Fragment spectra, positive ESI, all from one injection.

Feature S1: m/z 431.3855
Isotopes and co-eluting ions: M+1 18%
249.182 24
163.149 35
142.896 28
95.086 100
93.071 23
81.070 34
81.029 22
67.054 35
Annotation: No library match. Candidate ion formulas, none certain: C24H51N2O4+, score 0.22. Small ions: 163.149 C12H19+, 95.086 C7H11+, 81.070 C6H9+, 67.054 C5H7+. Retention 157 s. Energy setting: 30.

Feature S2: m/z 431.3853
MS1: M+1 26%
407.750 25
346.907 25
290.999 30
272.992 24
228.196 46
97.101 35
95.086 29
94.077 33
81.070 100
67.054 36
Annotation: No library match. Candidate ion formulas, none certain: C24H51N2O4+, score 0.47. Small ions: 95.086 C7H11+, 81.070 C6H9+, 67.054 C5H7+. Retention 154 s. Energy setting: 30.

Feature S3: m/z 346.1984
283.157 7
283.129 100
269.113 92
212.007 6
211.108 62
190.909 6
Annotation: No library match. Candidate ion formulas, none certain: C15H28N3O6+, score 0.66. If right, neutral C15H27N3O6, [M+H]+. Assuming C15H28N3O6+: fragment formulas: 283.129 C13H19N2O5+, 269.113 C12H17N2O5+, 211.108 C10H15N2O3+. Retention 153 s. Energy setting: 30.

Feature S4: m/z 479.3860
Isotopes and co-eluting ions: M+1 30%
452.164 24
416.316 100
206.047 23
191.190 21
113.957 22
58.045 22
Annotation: Ion formula probably C28H51N2O4+. A better scan would help confirm this. Retention 149 s. Energy setting: 30.

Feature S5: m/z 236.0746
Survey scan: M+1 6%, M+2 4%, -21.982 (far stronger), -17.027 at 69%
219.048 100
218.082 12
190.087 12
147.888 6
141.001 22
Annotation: Likely Diphenylsulfone, O=S(=O)(c1ccccc1)c1ccccc1 (C12H10O2S, [M+NH4]+). Retention 148 s. Energy setting: 30.
Chance of each structure for C12H10O2S [M+NH4]+: Diphenylsulfone, O=S(=O)(c1ccccc1)c1ccccc1 (89%); none of these (11%)
Peak formulas, by exact mass: m/z 141.001 C6H5O2S+ (piece *S(=O)(=O)c1ccccc1); m/z 190.087 C11H12NO2+ (loss of CH2S); m/z 219.048 C12H11O2S+ (loss of NH3)

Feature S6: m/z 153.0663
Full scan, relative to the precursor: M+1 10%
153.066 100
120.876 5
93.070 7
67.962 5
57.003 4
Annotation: Ion formula C7H9N2O2+; adduct and structure open. A better scan would help confirm this. Retention 153 s. Energy setting: 30.

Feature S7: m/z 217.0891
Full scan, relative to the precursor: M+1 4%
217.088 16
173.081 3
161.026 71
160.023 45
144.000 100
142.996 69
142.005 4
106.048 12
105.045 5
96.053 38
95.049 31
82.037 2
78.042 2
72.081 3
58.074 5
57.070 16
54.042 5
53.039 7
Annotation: Probably not a sample metabolite as such: magnesium adduct ion, MgC4H16N3O4Na+. Retention 152 s. Energy setting: 30.

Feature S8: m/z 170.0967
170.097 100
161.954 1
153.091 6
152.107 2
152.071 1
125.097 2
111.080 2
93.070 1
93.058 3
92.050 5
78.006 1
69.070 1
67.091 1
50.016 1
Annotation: Ion formula C12H12N+; adduct and structure open. Retention 149 s. Energy setting: 30.

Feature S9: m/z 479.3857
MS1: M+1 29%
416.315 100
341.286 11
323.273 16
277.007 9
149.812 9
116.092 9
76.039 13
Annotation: Ion formula probably C28H51N2O4+. Retention 156 s. Energy setting: 30.

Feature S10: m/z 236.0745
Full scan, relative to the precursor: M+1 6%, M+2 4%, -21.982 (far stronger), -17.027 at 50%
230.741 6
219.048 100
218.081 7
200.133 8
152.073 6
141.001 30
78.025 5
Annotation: Likely Diphenylsulfone, O=S(=O)(c1ccccc1)c1ccccc1 (C12H10O2S, [M+NH4]+). Retention 155 s. Energy setting: 30.
Chance of each structure for C12H10O2S [M+NH4]+: Diphenylsulfone, O=S(=O)(c1ccccc1)c1ccccc1 (87%); none of these (13%)
Peak formulas, by exact mass: m/z 141.001 C6H5O2S+ (piece *S(=O)(=O)c1ccccc1); m/z 219.048 C12H11O2S+ (loss of NH3)

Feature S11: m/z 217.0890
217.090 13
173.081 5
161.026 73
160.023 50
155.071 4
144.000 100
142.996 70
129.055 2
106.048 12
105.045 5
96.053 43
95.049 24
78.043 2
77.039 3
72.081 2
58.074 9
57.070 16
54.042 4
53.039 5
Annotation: Probably not a sample metabolite as such: magnesium adduct ion, MgC4H16N3O4Na+. Retention 156 s. Energy setting: 30.

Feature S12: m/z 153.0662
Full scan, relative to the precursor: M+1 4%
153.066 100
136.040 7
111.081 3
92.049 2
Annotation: Tentatively N1-Methyl-4-pyridone-3-carboxamide, Cn1ccc(=O)c(C(N)=O)c1 (C7H8N2O2, [M+H]+). Retention 150 s. Energy setting: 30.
Chance of each structure for C7H8N2O2 [M+H]+: N1-Methyl-4-pyridone-3-carboxamide, Cn1ccc(=O)c(C(N)=O)c1 (64%); 3,4-Diaminobenzoic acid, Nc1ccc(C(=O)O)cc1N (6%); 4-Hydrazinobenzoic acid, NNc1ccc(C(=O)O)cc1 (5%); none of these (25%)
Peak formulas, by exact mass: m/z 92.049 C6H6N+ (loss of CH3NO2); m/z 136.040 C7H6NO2+ (loss of NH3); m/z 153.066 C7H9N2O2+ precursor

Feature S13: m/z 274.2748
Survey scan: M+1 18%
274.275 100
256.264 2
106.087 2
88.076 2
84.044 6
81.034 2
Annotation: Ion formula C16H36NO2+; adduct and structure open. Retention 157 s. Energy setting: 30.

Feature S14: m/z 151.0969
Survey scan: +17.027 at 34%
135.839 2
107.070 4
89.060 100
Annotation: C6H15O4+; most likely C6H14O4 as [M+H]+. No structure assigned. Retention 155 s. Energy setting: 30.
Chance of each structure for C6H14O4 [M+H]+: Triethylene glycol, OCCOCCOCCO (41%); none of these (59%)
Peak formulas, by exact mass: m/z 89.060 C4H9O2+ (loss of C2H6O2); m/z 107.070 C4H11O3+ (loss of C2H4O)

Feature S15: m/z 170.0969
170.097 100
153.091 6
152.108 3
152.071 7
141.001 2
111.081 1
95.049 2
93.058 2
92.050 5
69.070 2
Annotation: Ion formula C12H12N+; adduct and structure open. Retention 156 s. Energy setting: 30.

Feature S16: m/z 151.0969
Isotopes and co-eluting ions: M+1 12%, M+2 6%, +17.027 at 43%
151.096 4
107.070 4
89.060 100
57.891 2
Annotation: C6H15O4+; most likely C6H14O4 as [M+H]+. No structure assigned. Retention 148 s. Energy setting: 30.
Chance of each structure for C6H14O4 [M+H]+: Triethylene glycol, OCCOCCOCCO (41%); none of these (59%)
Peak formulas, by exact mass: m/z 89.060 C4H9O2+ (loss of C2H6O2); m/z 151.096 C6H15O4+ precursor

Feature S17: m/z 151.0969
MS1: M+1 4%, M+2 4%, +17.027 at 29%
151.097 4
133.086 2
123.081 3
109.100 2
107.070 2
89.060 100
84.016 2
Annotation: Likely Triethylene glycol, OCCOCCOCCO (C6H14O4, [M+H]+). Retention 152 s. Energy setting: 30.
Chance of each structure for C6H14O4 [M+H]+: Triethylene glycol, OCCOCCOCCO (81%); none of these (19%)
Peak formulas, by exact mass: m/z 89.060 C4H9O2+ (piece *CCOCCO); m/z 151.097 C6H15O4+ precursor

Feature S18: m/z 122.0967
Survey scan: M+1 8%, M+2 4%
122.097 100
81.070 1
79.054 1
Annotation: Ion formula C8H12N+; adduct and structure open. A better scan would help confirm this. Retention 148 s. Energy setting: 30.
Peak formulas, by exact mass: m/z 79.054 C6H7+ (loss of C2H5N); m/z 81.070 C6H9+ (loss of C2H3N); m/z 122.097 C8H12N+ precursor

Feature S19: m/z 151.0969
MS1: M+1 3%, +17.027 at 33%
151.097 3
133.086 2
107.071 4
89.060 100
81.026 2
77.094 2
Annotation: Likely Triethylene glycol, OCCOCCOCCO (C6H14O4, [M+H]+). Retention 158 s. Energy setting: 30.
Chance of each structure for C6H14O4 [M+H]+: Triethylene glycol, OCCOCCOCCO (81%); none of these (19%)
Peak formulas, by exact mass: m/z 89.060 C4H9O2+ (piece *CCOCCO); m/z 151.097 C6H15O4+ precursor

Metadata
Acquired on: Thermo Q Exactive Plus Orbitrap
Run type: pooled QC
Method: HILIC, positive mode
Run details: material: Jejunum
Project: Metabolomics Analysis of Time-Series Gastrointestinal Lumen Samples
